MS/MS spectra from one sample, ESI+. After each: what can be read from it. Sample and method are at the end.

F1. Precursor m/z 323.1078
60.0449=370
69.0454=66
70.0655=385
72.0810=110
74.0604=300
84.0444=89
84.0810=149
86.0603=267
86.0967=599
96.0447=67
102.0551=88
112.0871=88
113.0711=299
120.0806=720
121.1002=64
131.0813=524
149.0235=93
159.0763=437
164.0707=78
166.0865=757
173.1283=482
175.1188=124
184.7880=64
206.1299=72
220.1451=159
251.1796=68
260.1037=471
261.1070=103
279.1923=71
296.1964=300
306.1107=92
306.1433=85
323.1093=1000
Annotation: Low-mass fragments fit 159.0763 C6H11N2O3+, 131.0813 C5H11N2O2+, 120.0806 C8H10N+, 113.0711 C5H9N2O+, 102.0551 C4H8NO2+, 86.0967 C5H12N+, 86.0603 C4H8NO+, 84.0810 C5H10N+, 84.0444 C4H6NO+, 74.0604 C3H8NO+, 72.0810 C4H10N+, 70.0655 C4H8N+, 69.0454 C3H5N2+, 60.0449 C2H6NO+. Often a marker: 120.0806 (phenylalanine immonium), 86.0967 (leucine or isoleucine immonium), 84.0810 (lysine or pipecolate immonium); isomers are possible. Ranked ion formulas (unconfirmed): C11H19N2O9+ 0.25. Retention 1.2 min.

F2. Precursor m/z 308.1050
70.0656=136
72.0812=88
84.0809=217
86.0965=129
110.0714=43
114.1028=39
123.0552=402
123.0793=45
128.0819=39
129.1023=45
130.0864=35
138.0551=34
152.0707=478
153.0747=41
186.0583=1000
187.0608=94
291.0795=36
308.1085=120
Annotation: Low-mass fragments fit 86.0965 C5H12N+, 84.0809 C5H10N+, 72.0812 C4H10N+, 70.0656 C4H8N+. Often a marker: 84.0809 (lysine or pipecolate immonium); isomers are possible. Ranked ion formulas (unconfirmed): C14H18N3O3S+ 0.30. Retention 0.8 min.

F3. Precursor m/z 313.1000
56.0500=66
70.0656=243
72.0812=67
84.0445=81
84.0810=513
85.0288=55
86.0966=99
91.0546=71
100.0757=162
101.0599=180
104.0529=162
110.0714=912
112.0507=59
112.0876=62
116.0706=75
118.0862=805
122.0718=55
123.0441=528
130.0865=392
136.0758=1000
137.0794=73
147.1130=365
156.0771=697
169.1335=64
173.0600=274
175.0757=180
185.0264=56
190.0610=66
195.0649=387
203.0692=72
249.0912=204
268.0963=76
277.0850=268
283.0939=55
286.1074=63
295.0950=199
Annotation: Low-mass fragments fit 118.0862 C5H12NO2+, 116.0706 C5H10NO2+, 91.0546 C7H7+, 86.0966 C5H12N+, 85.0288 C4H5O2+, 84.0810 C5H10N+, 84.0445 C4H6NO+, 72.0812 C4H10N+, 70.0656 C4H8N+, 56.0500 C3H6N+. Often a marker: 84.0810 (lysine or pipecolate immonium), 70.0656 (proline immonium); isomers are possible. Retention 0.8 min.

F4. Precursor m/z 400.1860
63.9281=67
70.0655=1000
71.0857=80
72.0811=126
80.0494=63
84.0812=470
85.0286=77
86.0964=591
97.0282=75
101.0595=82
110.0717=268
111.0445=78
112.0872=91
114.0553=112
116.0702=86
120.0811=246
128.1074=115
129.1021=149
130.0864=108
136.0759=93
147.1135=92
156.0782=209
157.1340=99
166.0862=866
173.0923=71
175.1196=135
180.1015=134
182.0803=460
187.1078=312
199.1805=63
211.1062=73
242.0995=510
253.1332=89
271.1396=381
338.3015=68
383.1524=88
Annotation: Ranked ion formulas (unconfirmed): C21H26N3O5+ 0.60. If right, neutral C21H25N3O5, [M+H]+. Assuming C21H26N3O5+: fragments: 253.1332 C16H17N2O+, 187.1078 C8H15N2O3+, 182.0803 C9H12NO3+, 180.1015 C10H14NO2+, 173.0923 C7H13N2O3+, 166.0862 C9H12NO2+, 157.1340 C8H17N2O+, 147.1135 C6H15N2O2+, 136.0759 C8H10NO+, 130.0864 C6H12NO2+, 129.1021 C6H13N2O+, 128.1074 C7H14NO+, 120.0811 C8H10N+, 116.0702 C5H10NO2+, 114.0553 C5H8NO2+, 112.0872 C5H10N3+, 111.0445 C6H7O2+, 110.0717 C5H8N3+, 101.0595 C5H9O2+, 97.0282 C5H5O2+, 86.0964 C5H12N+, 85.0286 C4H5O2+, 84.0812 C5H10N+, 80.0494 C5H6N+, 72.0811 C4H10N+, 71.0857 C5H11+, 70.0655 C4H8N+. Retention 0.6 min.

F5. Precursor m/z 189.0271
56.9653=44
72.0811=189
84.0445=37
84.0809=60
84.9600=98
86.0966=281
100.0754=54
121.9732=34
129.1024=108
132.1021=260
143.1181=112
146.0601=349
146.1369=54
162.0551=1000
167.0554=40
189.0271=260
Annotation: Composition C7H6N2NaO3+; not identified further. This ion alone may not settle the call. Some main peaks are unassigned, so the spectrum may be mixed. Retention 0.8 min.

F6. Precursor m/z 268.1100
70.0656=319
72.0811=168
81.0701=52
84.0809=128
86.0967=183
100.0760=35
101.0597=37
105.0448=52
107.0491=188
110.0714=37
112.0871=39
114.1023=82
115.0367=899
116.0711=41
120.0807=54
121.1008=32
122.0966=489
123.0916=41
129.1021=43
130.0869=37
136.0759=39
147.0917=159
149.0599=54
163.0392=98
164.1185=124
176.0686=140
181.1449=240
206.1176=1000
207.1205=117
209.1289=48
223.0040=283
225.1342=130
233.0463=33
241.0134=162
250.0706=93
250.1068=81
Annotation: Low-mass fragments fit 147.0917 C9H11N2+, 122.0966 C8H12N+, 120.0807 C8H10N+, 105.0448 C6H5N2+, 86.0967 C5H12N+, 84.0809 C5H10N+, 81.0701 C6H9+, 72.0811 C4H10N+, 70.0656 C4H8N+. Often a marker: 86.0967 (leucine or isoleucine immonium), 70.0656 (proline immonium); isomers are possible. Retention 0.7 min.

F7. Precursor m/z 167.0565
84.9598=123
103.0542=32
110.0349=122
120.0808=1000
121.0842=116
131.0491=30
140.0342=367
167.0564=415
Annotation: Ion formula probably C6H7N4O2+. This spectrum alone may not be enough to confirm it. Some main peaks are unassigned, so the spectrum may be mixed. Retention 0.5 min.

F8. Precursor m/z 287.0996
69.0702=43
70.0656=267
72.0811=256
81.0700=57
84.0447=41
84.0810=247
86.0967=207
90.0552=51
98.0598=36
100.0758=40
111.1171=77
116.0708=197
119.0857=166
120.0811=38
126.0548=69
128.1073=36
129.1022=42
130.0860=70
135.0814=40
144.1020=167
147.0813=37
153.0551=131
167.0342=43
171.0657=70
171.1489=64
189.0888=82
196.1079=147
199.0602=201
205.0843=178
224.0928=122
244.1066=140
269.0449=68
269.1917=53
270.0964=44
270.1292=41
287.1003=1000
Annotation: Low-mass fragments fit 135.0814 C9H11O+, 120.0811 C8H10N+, 119.0857 C9H11+, 116.0708 C5H10NO2+, 90.0552 C3H8NO2+, 86.0967 C5H12N+, 84.0810 C5H10N+, 84.0447 C4H6NO+, 81.0700 C6H9+, 72.0811 C4H10N+, 70.0656 C4H8N+, 69.0702 C5H9+. Often a marker: 86.0967 (leucine or isoleucine immonium), 84.0810 (lysine or pipecolate immonium), 84.0447 (glutamate or glutamine fragment); isomers are possible. Retention 0.8 min.

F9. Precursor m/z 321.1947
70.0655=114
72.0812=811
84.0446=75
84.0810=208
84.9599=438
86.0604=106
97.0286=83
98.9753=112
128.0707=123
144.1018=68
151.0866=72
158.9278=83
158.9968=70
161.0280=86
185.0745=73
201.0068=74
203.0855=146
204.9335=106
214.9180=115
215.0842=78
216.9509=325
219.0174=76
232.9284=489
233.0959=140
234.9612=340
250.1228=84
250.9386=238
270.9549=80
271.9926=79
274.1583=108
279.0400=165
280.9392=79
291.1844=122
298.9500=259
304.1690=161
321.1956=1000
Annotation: Losses from the precursor: NH3 to 304.1690, CH2O to 291.1844. Low-mass fragments fit 86.0604 C4H8NO+, 84.0810 C5H10N+, 84.0446 C4H6NO+, 72.0812 C4H10N+, 70.0655 C4H8N+. Often a marker: 84.0810 (lysine or pipecolate immonium); isomers are possible. Retention 0.3 min.

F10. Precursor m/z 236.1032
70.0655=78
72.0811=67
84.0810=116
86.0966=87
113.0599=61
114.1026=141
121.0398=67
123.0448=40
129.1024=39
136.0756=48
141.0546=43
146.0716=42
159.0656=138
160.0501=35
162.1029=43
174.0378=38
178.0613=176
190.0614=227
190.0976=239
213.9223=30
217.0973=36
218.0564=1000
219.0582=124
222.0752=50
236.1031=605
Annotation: Composition C11H14N3O3+; not identified further. This scan alone may not settle the call. Retention 0.5 min.

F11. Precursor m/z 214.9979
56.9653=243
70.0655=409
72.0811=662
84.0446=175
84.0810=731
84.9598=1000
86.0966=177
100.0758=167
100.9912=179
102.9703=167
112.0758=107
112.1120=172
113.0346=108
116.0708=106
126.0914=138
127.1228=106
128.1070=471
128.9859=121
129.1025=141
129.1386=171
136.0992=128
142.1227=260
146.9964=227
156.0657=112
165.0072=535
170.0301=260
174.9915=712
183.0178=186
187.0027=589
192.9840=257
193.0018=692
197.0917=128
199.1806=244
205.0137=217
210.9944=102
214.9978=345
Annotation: Losses from the precursor: CO to 187.0027. Retention 0.4 min.

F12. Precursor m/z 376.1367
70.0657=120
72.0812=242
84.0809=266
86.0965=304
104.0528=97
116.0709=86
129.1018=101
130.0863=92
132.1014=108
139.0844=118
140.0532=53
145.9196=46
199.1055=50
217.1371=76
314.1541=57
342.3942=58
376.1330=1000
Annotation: Low-mass fragments fit 116.0709 C5H10NO2+, 86.0965 C5H12N+, 84.0809 C5H10N+, 72.0812 C4H10N+, 70.0657 C4H8N+. Often a marker: 86.0965 (leucine or isoleucine immonium), 84.0809 (lysine or pipecolate immonium), 70.0657 (proline immonium); isomers are possible. Retention 0.8 min.

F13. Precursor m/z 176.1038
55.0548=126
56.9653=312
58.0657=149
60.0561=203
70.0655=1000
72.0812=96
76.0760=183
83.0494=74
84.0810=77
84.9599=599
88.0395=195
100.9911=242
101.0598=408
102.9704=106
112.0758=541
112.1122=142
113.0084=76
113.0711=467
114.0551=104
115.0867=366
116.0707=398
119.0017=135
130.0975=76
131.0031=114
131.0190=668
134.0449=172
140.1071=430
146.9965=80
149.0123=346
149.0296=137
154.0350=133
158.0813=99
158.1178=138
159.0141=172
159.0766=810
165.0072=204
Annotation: Tentatively Citrulline, NC(=O)NCCCC(N)C(=O)O or a related isomer (C6H13N3O3, [M+H]+). Retention 0.3 min.

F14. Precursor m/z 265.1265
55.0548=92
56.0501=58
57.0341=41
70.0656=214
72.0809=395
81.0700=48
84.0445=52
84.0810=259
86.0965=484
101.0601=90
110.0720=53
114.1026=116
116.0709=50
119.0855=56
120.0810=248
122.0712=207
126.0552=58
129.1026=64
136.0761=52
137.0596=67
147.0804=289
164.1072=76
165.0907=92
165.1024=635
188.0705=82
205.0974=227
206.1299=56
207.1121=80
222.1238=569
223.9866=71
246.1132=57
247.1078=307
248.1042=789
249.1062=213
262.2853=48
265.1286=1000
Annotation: Low-mass fragments fit 119.0855 C9H11+, 116.0709 C5H10NO2+, 86.0965 C5H12N+, 84.0810 C5H10N+, 84.0445 C4H6NO+, 81.0700 C6H9+, 72.0809 C4H10N+, 70.0656 C4H8N+, 57.0341 C3H5O+, 56.0501 C3H6N+, 55.0548 C4H7+. Often a marker: 86.0965 (leucine or isoleucine immonium), 84.0810 (lysine or pipecolate immonium), 70.0656 (proline immonium); isomers are possible. Retention 0.9 min.

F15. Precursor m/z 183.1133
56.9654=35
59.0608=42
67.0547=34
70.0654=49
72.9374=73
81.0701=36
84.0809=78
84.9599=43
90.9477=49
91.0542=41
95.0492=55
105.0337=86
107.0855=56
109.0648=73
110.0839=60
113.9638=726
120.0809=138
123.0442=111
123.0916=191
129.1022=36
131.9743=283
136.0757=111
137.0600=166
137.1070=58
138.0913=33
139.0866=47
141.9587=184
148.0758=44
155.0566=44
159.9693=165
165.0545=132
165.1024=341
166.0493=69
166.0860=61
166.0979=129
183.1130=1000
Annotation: Ion formula probably C9H15N2O2+. This spectrum alone may not be enough to confirm it. Retention 0.5 min.

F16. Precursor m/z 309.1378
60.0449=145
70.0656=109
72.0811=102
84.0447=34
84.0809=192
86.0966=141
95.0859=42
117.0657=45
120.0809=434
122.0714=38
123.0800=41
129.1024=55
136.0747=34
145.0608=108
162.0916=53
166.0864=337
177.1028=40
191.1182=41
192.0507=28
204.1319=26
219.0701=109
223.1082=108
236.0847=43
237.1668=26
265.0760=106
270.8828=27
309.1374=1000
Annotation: Low-mass fragments fit 120.0809 C8H10N+, 117.0657 C4H9N2O2+, 95.0859 C7H11+, 86.0966 C5H12N+, 84.0809 C5H10N+, 84.0447 C4H6NO+, 72.0811 C4H10N+, 70.0656 C4H8N+, 60.0449 C2H6NO+. Often a marker: 120.0809 (phenylalanine immonium), 86.0966 (leucine or isoleucine immonium), 84.0809 (lysine or pipecolate immonium); isomers are possible. Ranked ion formulas (unconfirmed): C14H21N4O2S+ 0.09. Retention 1.1 min.

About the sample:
Species: Rattus norvegicus
Instrument: Q Exactive
Sample: material: feces
Study: ONR RatStudy
